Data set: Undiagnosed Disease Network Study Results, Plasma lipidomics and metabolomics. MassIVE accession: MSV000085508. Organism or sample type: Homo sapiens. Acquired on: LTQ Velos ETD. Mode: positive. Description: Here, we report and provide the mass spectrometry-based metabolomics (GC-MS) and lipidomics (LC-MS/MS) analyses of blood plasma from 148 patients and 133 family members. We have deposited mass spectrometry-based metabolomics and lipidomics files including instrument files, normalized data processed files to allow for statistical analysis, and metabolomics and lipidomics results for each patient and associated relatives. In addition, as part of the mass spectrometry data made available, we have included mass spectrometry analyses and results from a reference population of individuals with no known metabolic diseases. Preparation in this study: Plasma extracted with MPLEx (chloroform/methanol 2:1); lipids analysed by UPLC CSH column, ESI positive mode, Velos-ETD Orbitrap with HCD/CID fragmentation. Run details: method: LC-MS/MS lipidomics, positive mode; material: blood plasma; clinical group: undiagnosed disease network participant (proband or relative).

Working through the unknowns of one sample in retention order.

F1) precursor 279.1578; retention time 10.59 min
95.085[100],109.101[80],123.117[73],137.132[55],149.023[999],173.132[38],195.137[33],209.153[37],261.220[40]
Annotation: Tentatively Dibutyl phthalate, CCCCOC(=O)c1ccccc1C(=O)OCCCC or a related isomer (C16H22O4, [M+H]+). Class: Benzene and substituted derivatives.
Candidates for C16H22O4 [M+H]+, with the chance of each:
Dibutyl phthalate, CCCCOC(=O)c1ccccc1C(=O)OCCCC 50%
Diisobutyl phthalate, CC(C)COC(=O)c1ccccc1C(=O)OCC(C)C 7%
MEHP, CCCCC(CC)COC(=O)c1ccccc1C(=O)O 5%
something else 38%
Peak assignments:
95.085: C7H11+
109.101: C8H13+
123.117: C9H15+
137.132: C10H17+
149.023: C8H5O3+

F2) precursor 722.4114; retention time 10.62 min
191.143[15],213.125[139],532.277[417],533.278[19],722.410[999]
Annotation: [M+Na]+ of C42H57N3O6; best candidate, uncertain: Antioxidant TH-1790, Cc1cc(C(C)(C)C)c(O)c(C)c1Cn1c(=O)n(Cc2c(C)cc(C(C)(C)C)c(O)c2C)c(=O)n(Cc2c(C)cc(C(C)(C)C)c(O)c2C)c1=O. Class: Benzene and substituted derivatives.
Candidates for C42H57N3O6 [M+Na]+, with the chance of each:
Antioxidant TH-1790, Cc1cc(C(C)(C)C)c(O)c(C)c1Cn1c(=O)n(Cc2c(C)cc(C(C)(C)C)c(O)c2C)c(=O)n(Cc2c(C)cc(C(C)(C)C)c(O)c2C)c1=O 57%
CCc1cc(Cn2c(=O)n(Cc3cc(CC)c(O)c(C(C)(C)C)c3)c(=O)n(Cc3cc(CC)c(O)c(C(C)(C)C)c3)c2=O)cc(C(C)(C)C)c1O 4%
CC(C)c1cc(Cn2c(=O)n(Cc3cc(C(C)C)c(O)c(C(C)C)c3)c(=O)n(Cc3cc(C(C)C)c(O)c(C(C)C)c3)c2=O)cc(C(C)C)c1O 4%
something else 35%
Peak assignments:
213.125: C13H18NaO+
722.410: precursor

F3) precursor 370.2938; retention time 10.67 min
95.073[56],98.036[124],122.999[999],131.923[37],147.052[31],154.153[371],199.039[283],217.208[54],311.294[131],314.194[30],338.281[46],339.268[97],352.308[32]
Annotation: Ion formula probably C21H40NO4+. This scan alone may not settle the call.

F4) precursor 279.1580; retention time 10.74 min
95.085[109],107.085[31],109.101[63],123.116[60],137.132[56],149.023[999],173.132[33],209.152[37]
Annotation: Tentatively Dibutyl phthalate, CCCCOC(=O)c1ccccc1C(=O)OCCCC or a related isomer (C16H22O4, [M+H]+). Class: Benzene and substituted derivatives.
Candidates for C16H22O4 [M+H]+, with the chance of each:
Dibutyl phthalate, CCCCOC(=O)c1ccccc1C(=O)OCCCC 51%
Diisobutyl phthalate, CC(C)COC(=O)c1ccccc1C(=O)OCC(C)C 7%
MEHP, CCCCC(CC)COC(=O)c1ccccc1C(=O)O 5%
something else 37%
Peak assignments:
95.085: C7H11+
109.101: C8H13+
123.116: C9H15+
137.132: C10H17+
149.023: C8H5O3+

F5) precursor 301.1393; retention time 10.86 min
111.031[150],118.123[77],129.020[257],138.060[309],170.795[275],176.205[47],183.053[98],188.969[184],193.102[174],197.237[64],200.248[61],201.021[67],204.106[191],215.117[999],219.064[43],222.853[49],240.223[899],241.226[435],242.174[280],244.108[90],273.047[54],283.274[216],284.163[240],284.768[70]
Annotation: Ion formula probably C16H22NaO4+. This scan alone may not settle the call.

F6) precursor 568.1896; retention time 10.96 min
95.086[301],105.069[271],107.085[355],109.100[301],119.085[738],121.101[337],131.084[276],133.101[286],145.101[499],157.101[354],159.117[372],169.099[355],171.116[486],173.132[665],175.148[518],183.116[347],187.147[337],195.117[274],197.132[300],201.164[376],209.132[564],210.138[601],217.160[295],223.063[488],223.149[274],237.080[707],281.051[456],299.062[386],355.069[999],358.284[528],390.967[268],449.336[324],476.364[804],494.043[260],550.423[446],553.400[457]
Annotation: Small ions: 173.132 C13H17+, 171.116 C13H15+, 159.117 C12H15+, 157.101 C12H13+, 145.101 C11H13+, 133.101 C10H13+, 121.101 C9H13+, 119.085 C9H11+, 109.100 C8H13+, 107.085 C8H11+, 105.069 C8H9+, 95.086 C7H11+.

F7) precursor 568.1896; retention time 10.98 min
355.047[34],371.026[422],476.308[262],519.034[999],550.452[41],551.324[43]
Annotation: Reads as siloxane background ion. This scan alone may not settle the call.

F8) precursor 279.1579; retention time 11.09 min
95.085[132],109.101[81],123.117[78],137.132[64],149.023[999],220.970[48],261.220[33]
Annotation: Tentatively Dibutyl phthalate, CCCCOC(=O)c1ccccc1C(=O)OCCCC or a related isomer (C16H22O4, [M+H]+). Class: Benzene and substituted derivatives.
Candidates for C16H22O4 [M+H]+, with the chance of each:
Dibutyl phthalate, CCCCOC(=O)c1ccccc1C(=O)OCCCC 50%
Diisobutyl phthalate, CC(C)COC(=O)c1ccccc1C(=O)OCC(C)C 7%
MEHP, CCCCC(CC)COC(=O)c1ccccc1C(=O)O 5%
something else 38%
Peak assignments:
95.085: C7H11+
109.101: C8H13+
123.117: C9H15+
137.132: C10H17+
149.023: C8H5O3+
